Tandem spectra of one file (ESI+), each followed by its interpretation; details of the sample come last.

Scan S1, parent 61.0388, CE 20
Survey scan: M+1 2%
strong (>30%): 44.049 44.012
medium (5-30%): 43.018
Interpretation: Ion formula CH5N2O+; adduct and structure open. A better scan would help confirm this. Much of the strong signal is not assigned to this ion. Elutes at 130 s.

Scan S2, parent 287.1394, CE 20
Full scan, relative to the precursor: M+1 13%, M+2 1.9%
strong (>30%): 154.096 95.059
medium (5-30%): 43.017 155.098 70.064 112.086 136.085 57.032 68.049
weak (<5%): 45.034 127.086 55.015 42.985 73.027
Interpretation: Ion formula probably C12H20N3O5+. What was isolated is the M+1 isotope of that ion. Elutes at 131 s.

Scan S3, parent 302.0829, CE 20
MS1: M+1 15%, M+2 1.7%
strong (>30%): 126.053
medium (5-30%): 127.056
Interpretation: Ion formula probably C12H16NO8+. Elutes at 131 s.
Fragment ions: 126.053: C6H8NO2+

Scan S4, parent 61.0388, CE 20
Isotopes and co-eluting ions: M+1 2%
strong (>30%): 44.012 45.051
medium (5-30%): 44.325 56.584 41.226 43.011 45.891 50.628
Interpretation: Ion formula probably CH5N2O+. Elutes at 131 s.

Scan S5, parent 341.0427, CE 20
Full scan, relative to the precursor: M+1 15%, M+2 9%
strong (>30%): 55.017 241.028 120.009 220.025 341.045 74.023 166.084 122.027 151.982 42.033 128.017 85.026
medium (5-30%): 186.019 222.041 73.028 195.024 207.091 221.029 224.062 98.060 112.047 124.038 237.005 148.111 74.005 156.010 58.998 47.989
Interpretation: Ion formula probably C10H17N2O7S2+. A better scan would help confirm this. Elutes at 131 s.
Fragment ions: 341.045: precursor | 237.005: C7H9O7S+ | 220.025: C7H10NO5S+ | 166.084: C9H12NO2+ | 156.010: C6H6NO2S+ | 148.111: C10H14N+ | 124.038: C6H6NO2+ | 122.027: C3H8NO2S+ | 98.060: C5H8NO+ | 74.023: C2H4NO2+ | 74.005: C2H4NS+ | 73.028: C3H5O2+ | 55.017: C3H3O+ | 42.033: C2H4N+
Ranked candidates for C10H16N2O7S2 [M+H]+: NC(CSSC(C(=O)CCC(=O)O)C(N)C(=O)O)C(=O)O, p=0.28 | none of these, p=0.72

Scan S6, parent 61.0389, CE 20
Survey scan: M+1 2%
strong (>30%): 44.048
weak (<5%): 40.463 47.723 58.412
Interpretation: Ion formula CH5N2O+; adduct and structure open. A better scan would help confirm this. Much of the strong signal is not assigned to this ion. Elutes at 131 s.

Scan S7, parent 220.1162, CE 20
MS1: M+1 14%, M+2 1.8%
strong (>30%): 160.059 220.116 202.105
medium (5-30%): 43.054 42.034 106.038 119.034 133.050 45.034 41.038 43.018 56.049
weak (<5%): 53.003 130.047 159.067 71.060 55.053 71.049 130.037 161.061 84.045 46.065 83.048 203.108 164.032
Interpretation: [M+H]+ of C10H13N5O; a weak lead is Zeatin, CC(=CCNc1nc[nH]c2ncnc1-2)CO or something close to it. Likely class: Imidazopyrimidines. Elutes at 132 s.
Fragment ions: 220.116: precursor | 160.059: C7H6N5+ loss of C3H8O | 159.067: C8H7N4+ loss of C2H7NO | 133.050: C6H5N4+ loss of C4H9NO | 119.034: C5H3N4+ | 106.038: C5H4N3+ | 71.060: C3H7N2+ | 56.049: C3H6N+ | 53.003: C3HO+ | 45.034: C2H5O+ | 43.054: C3H7+ | 43.018: C2H3O+ | 42.034: C2H4N+ | 41.038: C3H5+
Ranked candidates for C10H13N5O [M+H]+: Zeatin, CC(=CCNc1nc[nH]c2ncnc1-2)CO, p=0.45 | 1-(6-amino-7H-purin-2-yl)-3-methylbut-2-en-1-ol, CC(C)=CC(O)c1nc(N)c2[nH]cnc2n1, p=0.10 | C=C(C)C(O)CNc1ncnc2nc[nH]c12 (in silico), p=0.04 | CC(C)C1Nc2c3ncnc-3ncn2C1O (in silico), p=0.03 | none of these, p=0.38

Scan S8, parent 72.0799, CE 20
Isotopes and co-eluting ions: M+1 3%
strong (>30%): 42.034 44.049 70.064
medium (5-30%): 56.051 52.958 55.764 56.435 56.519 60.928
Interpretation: Likely formula C4H9N ([M+H]+, ion C4H10N+). Elutes at 132 s.
Fragment ions: 56.051: C3H6N+ loss of CH4 | 44.049: C2H6N+ loss of C2H4 | 42.034: C2H4N+ loss of C2H6

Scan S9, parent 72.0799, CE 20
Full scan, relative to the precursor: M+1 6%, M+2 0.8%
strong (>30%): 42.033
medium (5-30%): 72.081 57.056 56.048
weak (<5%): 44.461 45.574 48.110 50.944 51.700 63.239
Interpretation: Likely formula C4H9N ([M+H]+, ion C4H10N+). Elutes at 133 s.
Fragment ions: 72.081: precursor | 56.048: C3H6N+ loss of CH4 | 42.033: C2H4N+ loss of C2H6

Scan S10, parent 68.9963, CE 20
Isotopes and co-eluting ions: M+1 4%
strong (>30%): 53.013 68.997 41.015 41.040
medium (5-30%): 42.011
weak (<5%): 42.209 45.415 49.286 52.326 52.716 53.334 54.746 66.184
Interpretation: Ion formula C3HO2+; adduct and structure open. May be an in-source fragment. Much of the strong signal is not assigned to this ion. Elutes at 133 s.

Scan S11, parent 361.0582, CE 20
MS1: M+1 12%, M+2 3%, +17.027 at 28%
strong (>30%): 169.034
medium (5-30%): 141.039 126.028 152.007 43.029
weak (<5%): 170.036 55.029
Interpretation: Tentative formulas, best first: C15H13N4O5S+ (score 0.23, explains 100%). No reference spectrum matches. Elutes at 133 s.

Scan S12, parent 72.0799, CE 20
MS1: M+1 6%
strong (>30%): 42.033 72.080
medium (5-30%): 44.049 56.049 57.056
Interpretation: Likely formula C4H9N ([M+H]+, ion C4H10N+). Elutes at 133 s.
Fragment ions: 72.080: precursor | 56.049: C3H6N+ loss of CH4 | 44.049: C2H6N+ loss of C2H4 | 42.033: C2H4N+ loss of C2H6

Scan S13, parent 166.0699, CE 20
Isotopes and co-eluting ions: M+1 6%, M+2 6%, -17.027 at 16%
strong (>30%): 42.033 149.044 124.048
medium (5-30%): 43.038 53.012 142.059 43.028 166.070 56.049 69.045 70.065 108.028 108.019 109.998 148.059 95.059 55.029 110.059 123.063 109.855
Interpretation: Likely formula C6H7N5O ([M+H]+, ion C6H8N5O+). A better scan would help confirm this. Elutes at 135 s.
Fragment ions: 166.070: precursor | 149.044: C6H5N4O+ loss of NH3 | 124.048: C5H6N3O+ loss of CH2N2 | 108.019: C4H2N3O+ loss of C2H6N2 | 95.059: C5H7N2+ loss of CHN3O | 70.065: C4H8N+ loss of C2N4O | 69.045: C3H5N2+ loss of C3H3N3O | 56.049: C3H6N+ | 55.029: C2H3N2+ | 53.012: C2HN2+ | 42.033: C2H4N+
Ranked candidates for C6H7N5O [M+H]+: 7-MeG, Cn1cnc2nc(N)nc(O)c21, p=0.18 | 9-Methylguanine, Cn1cnc2c(O)nc(N)nc21, p=0.11 | none of these, p=0.71

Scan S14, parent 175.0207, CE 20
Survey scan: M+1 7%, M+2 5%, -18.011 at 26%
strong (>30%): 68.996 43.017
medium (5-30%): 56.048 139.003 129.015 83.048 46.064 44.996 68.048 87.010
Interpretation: Ion formula probably C6H7O6+. Elutes at 135 s.
Fragment ions: 68.996: C3HO2+ | 44.996: CHO2+ | 43.017: C2H3O+
Ranked candidates for C6H6O6 [M+H]+: 3,4-dihydroxyhexa-2,4-dienedioic acid, O=C(O)C=C(O)C(O)=CC(=O)O, p=0.23 | Aconitic acid, O=C(O)C=C(CC(=O)O)C(=O)O, p=0.10 | 2-acetyloxybut-2-enedioic acid, CC(=O)OC(=CC(=O)O)C(=O)O, p=0.07 | none of these, p=0.60

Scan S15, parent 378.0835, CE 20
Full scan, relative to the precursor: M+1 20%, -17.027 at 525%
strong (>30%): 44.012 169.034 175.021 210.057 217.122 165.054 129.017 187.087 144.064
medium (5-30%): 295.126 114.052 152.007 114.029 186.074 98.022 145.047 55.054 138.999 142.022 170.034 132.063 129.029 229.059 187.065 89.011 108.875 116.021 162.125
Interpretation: Ion formula probably C12H12N9O6+. Another ion of the same compound would help confirm this. Elutes at 136 s.
Fragment ions: 229.059: C8H5N8O+ | 169.034: C5H5N4O3+ | 129.029: C4H5N2O3+ | 114.029: C3H4N3O2+ | 98.022: C4H4NO2+ | 55.054: C4H7+ | 44.012: CH2NO+

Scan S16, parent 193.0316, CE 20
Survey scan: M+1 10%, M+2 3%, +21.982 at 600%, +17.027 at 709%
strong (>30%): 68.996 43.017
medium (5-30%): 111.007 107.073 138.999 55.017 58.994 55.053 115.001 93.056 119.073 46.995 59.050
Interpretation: [M+H]+ of C6H8O7; best candidate, uncertain: Citric acid, O=C(O)CC(O)(CC(=O)O)C(=O)O. Likely class: Carboxylic acids and derivatives. Elutes at 136 s.
Fragment ions: 115.001: C4H3O4+ loss of C2H6O3 | 111.007: C5H3O3+ loss of CH6O4 | 68.996: C3HO2+ | 59.050: C3H7O+ | 55.017: C3H3O+ | 43.017: C2H3O+
Ranked candidates for C6H8O7 [M+H]+: Citric acid, O=C(O)CC(O)(CC(=O)O)C(=O)O, p=0.54 | 2-[(3R)-3,5,5-trihydroxy-2-oxooxolan-3-yl]acetic acid, O=C(O)CC1(O)CC(O)(O)OC1=O, p=0.08 | 2-(dioxiran-3-ylmethyl)-2-hydroxybutanedioic acid, O=C(O)CC(O)(CC1OO1)C(=O)O, p=0.08 | 2-(1-hydroperoxyethenyl)-2-hydroxybutanedioic acid, C=C(OO)C(O)(CC(=O)O)C(=O)O, p=0.04 | none of these, p=0.26

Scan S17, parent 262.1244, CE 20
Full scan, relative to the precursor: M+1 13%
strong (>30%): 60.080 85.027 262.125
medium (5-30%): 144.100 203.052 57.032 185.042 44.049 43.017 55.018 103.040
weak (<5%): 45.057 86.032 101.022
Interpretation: A weak lead: CAR 4:1;O2, C11H19NO6, [M+H]+. Elutes at 137 s.
Fragment ions: 262.125: precursor | 203.052: C8H11O6+ loss of C3H9N | 185.042: C8H9O5+ loss of C3H11NO | 144.100: C7H14NO2+ | 103.040: C4H7O3+ | 101.022: C4H5O3+ | 85.027: C4H5O2+ | 60.080: C3H10N+ | 57.032: C3H5O+ | 55.018: C3H3O+ | 44.049: C2H6N+ | 43.017: C2H3O+

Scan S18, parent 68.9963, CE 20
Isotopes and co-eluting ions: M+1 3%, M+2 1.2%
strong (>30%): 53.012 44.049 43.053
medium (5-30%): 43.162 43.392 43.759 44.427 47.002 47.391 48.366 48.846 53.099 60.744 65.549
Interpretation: Ion formula C3HO2+; adduct and structure open. May be an in-source fragment. Elutes at 138 s.

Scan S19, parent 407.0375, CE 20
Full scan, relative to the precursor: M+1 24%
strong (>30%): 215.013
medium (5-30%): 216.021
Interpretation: [2M+Na]+ of C6H8O7; a weak lead is Citric acid, O=C(O)CC(O)(CC(=O)O)C(=O)O or something close to it. Another ion of the same compound would help confirm this. Elutes at 138 s.
Fragment ions: 215.013: C6H8NaO7+

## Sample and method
Species: Homo sapiens
MS platform: Bruker TIMS tof MS
This injection: extract: FASP filtrate; material: urine; sample source: Urine; factor: Metabolite peak Area; chromatography: Reversed phase; Bruker Intensity Solo 1.8 C18-2 (2.1 × 100 mm 1.8 μm 90 Å)
Title: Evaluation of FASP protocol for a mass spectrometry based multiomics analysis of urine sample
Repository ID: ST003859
